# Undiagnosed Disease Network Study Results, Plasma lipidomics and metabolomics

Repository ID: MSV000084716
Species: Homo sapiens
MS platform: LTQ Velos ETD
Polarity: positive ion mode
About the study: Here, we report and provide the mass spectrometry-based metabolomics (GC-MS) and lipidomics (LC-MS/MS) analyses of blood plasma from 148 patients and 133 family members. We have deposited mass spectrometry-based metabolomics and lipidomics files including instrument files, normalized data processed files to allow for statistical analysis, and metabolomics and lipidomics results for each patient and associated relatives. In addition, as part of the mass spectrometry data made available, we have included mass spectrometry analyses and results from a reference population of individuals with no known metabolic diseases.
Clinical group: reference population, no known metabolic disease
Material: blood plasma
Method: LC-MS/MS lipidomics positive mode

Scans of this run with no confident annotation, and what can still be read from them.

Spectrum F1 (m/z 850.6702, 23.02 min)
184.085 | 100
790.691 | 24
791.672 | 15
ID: Best ion formula, uncertain: C50H93NO7P+. A better scan would help confirm this.

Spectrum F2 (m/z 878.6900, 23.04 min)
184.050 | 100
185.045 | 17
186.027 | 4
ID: Best ion formula, uncertain: C52H95NO7P+. The selected precursor is its M+2 isotope peak.

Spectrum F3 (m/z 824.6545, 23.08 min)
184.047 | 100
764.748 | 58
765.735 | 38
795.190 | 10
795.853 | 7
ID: Best ion formula, uncertain: C48H91NO7P+. A better scan would help confirm this.

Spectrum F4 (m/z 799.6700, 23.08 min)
184.076 | 100 = C12H10NO+
738.684 | 6
739.702 | 57
740.695 | 19
781.764 | 19
ID: C46H92N2O6P+; most likely C46H91N2O6P as [M+H]+. No structure assigned. A better scan would help confirm this.

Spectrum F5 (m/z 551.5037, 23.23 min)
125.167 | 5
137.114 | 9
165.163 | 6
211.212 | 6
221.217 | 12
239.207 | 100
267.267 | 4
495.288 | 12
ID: The ion is C35H67O4+. A better scan would help confirm this.

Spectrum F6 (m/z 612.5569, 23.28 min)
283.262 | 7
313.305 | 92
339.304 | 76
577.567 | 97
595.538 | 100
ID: The ion is C37H74NO5+. A better scan would help confirm this. Some main peaks are unassigned, so the spectrum may be mixed.

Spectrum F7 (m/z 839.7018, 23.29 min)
184.109 | 100 = C6H19NO3P+
778.947 | 7
779.774 | 39
780.748 | 32
821.873 | 26
ID: C49H96N2O6P+; most likely C49H95N2O6P as [M+H]+. No structure assigned. Likely class: Sphingolipids. A better scan would help confirm this.

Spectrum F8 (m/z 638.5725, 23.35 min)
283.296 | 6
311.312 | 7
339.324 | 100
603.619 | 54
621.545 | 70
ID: Best ion formula, uncertain: C39H76NO5+.
